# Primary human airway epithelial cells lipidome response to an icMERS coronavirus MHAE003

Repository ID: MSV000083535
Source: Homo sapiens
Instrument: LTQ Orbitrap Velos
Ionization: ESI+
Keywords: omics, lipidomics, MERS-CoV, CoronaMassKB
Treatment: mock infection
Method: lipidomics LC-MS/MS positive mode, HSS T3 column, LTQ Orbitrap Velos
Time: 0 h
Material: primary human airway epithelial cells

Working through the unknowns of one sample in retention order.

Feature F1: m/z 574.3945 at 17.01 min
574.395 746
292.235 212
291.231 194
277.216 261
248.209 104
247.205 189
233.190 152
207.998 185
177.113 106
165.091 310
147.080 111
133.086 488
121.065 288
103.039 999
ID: Tentative composition C30H56NO9+.
Assigned peaks: 574.395 precursor; 291.231 C19H31O2+; 277.216 C18H29O2+; 247.205 C17H27O+; 233.190 C16H25O+; 177.113 C8H17O4+; 165.091 C10H13O2+; 147.080 C10H11O+; 133.086 C6H13O3+; 121.065 C8H9O+; 103.039 C4H7O3+

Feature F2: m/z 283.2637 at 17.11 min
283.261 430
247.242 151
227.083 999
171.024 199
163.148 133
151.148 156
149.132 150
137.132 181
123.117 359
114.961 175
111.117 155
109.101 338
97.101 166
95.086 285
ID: Likely formula C18H34O2 ([M+H]+, ion C18H35O2+).
Assigned peaks: 283.261 precursor; 247.242 C18H31+ (2 H2O lost); 151.148 C11H19+; 149.132 C11H17+; 137.132 C10H17+; 123.117 C9H15+; 111.117 C8H15+; 109.101 C8H13+; 97.101 C7H13+; 95.086 C7H11+

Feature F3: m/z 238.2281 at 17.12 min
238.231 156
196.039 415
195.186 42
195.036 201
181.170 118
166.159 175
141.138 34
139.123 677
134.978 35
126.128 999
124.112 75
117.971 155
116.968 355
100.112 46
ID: Tentative composition C14H28N3+.
Assigned peaks: 195.186 C12H23N2+ (C2H5N lost); 181.170 C11H21N2+ (C3H7N lost); 166.159 C11H20N+ (C3H8N2 lost); 139.123 C8H15N2+ (C6H13N lost); 126.128 C8H16N+; 124.112 C8H14N+; 100.112 C6H14N+

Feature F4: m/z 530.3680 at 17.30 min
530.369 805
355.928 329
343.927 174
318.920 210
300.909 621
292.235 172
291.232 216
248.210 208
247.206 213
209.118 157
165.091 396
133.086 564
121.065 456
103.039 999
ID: Tentative composition C28H52NO8+.
Assigned peaks: 530.369 precursor; 291.232 C19H31O2+; 247.206 C17H27O+; 209.118 C12H17O3+; 165.091 C10H13O2+; 121.065 C8H9O+; 103.039 C4H7O3+

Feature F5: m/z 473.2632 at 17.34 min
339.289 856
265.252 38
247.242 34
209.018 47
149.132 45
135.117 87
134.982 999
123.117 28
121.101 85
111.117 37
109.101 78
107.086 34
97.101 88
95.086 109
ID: Tentatively CCCCCCCCC=CCCCCCCCC(=O)OCC(O)COP(=O)(O)OC or a related isomer (C22H43O7P, [M+Na]+). Class: Glycerophospholipids.
Possible structures for C22H43O7P [M+Na]+ (probability): 22% CCCCCCCCC=CCCCCCCCC(=O)OCC(O)COP(=O)(O)OC; 16% CCCCCCCCC=CCCCCCCCC(=O)OC(CO)COP(=O)(O)OC; 62% other
Assigned peaks: 339.289 C21H39O3+; 209.018 C4H11NaO6P+; 149.132 C11H17+; 135.117 C10H15+; 134.982 CH5NaO4P+; 121.101 C9H13+; 109.101 C8H13+; 97.101 C7H13+; 95.086 C7H11+

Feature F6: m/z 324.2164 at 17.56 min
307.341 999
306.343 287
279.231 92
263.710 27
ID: Tentative composition C18H30NO4+. Some main peaks are unassigned, so the spectrum may be mixed.

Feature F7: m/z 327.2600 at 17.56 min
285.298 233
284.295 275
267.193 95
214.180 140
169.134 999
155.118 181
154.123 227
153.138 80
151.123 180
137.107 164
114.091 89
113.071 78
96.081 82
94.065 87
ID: Low-mass fragments fit 113.071 C5H9N2O+, 96.081 C6H10N+, 94.065 C6H8N+. No formula scored well. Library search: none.

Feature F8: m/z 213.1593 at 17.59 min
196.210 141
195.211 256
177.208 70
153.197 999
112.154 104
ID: The ion is C11H21N2O2+. A better scan would help confirm this. Some main peaks are unassigned, so the spectrum may be mixed.

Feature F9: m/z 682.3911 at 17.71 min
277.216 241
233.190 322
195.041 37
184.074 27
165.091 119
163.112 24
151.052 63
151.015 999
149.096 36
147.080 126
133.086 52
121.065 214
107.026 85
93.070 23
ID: Ranked ion formulas (unconfirmed): C32H61NO12P+ (score 0.13, explains 100%). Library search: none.

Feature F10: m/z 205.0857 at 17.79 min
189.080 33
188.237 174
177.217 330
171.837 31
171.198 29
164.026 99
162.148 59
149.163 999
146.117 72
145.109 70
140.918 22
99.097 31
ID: Tentative composition C12H13O3+. A better scan would help confirm this. Some main peaks are unassigned, so the spectrum may be mixed.

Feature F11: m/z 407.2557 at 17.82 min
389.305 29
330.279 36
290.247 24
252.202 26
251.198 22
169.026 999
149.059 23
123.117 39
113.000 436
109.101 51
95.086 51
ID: Likely formula C20H39O6P ([M+H]+, ion C20H40O6P+).
Possible structures (probability): 16% CCCCCCCCCCCCCCCC(=O)OCC1COP(=O)(OC)O1 as [M+H]+ (in silico); 9% CCCCCCCCCCCCCCCC(=O)OCC(O)COP(=O)(O)OC as [M+H-H2O]+; 75% other
Assigned peaks: 169.026 C4H10O5P+; 113.000 CH6O4P+; 109.101 C8H13+; 95.086 C7H11+

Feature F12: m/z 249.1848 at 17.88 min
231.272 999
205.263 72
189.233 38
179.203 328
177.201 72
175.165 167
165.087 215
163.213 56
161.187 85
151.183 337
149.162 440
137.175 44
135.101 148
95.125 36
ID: The ion is C16H25O2+. A better scan would help confirm this. Some main peaks are unassigned, so the spectrum may be mixed.

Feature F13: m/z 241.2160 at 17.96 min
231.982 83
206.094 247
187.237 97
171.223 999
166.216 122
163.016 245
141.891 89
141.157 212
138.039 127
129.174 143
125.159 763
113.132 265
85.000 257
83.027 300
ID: The ion is C15H29O2+. A better scan would help confirm this. Some main peaks are unassigned, so the spectrum may be mixed.

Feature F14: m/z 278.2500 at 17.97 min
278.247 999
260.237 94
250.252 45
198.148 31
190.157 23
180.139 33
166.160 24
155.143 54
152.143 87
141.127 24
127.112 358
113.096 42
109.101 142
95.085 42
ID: Tentative composition C18H32NO+.
Assigned peaks: 278.247 precursor; 260.237 C18H30N+ (H2O lost); 250.252 C17H32N+ (CO lost); 180.139 C11H18NO+ (C7H14 lost); 155.143 C10H19O+; 152.143 C10H18N+; 141.127 C9H17O+; 127.112 C8H15O+; 113.096 C7H13O+; 109.101 C8H13+; 95.085 C7H11+

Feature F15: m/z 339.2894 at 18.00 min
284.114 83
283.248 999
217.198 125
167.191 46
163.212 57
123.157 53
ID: Tentative composition C21H39O3+. A better scan would help confirm this. Some main peaks are unassigned, so the spectrum may be mixed.
